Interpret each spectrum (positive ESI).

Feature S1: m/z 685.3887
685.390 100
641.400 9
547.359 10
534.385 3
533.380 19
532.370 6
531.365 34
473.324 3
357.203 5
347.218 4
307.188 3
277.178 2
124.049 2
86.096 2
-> Mass differences fit CO2 to 641.400. Low-mass fragments fit 86.096 C5H12N+. No formula scored well. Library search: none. It comes off at 5.9 min.

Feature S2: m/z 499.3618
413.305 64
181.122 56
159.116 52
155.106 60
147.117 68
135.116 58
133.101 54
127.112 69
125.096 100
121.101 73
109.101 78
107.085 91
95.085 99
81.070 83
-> Formula candidates: C28H51O7+ (100% of fragment height). Top candidate: [M+H]+ of C28H50O7. Assuming C28H51O7+: assigned ions: 413.305 C27H41O3+, 181.122 C11H17O2+, 159.116 C12H15+, 155.106 C9H15O2+, 147.117 C11H15+, 135.116 C10H15+, 133.101 C10H13+, 127.112 C8H15O+, 125.096 C8H13O+, 109.101 C8H13+, 107.085 C8H11+, 95.085 C7H11+, 81.070 C6H9+. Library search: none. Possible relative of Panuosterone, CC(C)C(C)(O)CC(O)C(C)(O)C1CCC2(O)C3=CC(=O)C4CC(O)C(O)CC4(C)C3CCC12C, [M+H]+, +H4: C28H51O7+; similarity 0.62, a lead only. It comes off at 5.8 min.

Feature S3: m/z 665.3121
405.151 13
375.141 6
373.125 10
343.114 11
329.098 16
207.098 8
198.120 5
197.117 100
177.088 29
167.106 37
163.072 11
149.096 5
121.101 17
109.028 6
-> Low-mass fragments fit 109.028 C6H5O2+. Formula candidates: C32H50NaO13+ (94% of fragment height). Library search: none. It comes off at 6.0 min.

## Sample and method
Organism or sample type: Alternaria
MS platform: Q Exactive
Study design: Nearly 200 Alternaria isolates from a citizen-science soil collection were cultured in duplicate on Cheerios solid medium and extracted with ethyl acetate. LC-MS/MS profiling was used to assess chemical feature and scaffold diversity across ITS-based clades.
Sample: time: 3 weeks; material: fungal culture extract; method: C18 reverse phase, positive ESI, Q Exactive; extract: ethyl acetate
Project: Chemical and Genetic Fungal Diversity
Repository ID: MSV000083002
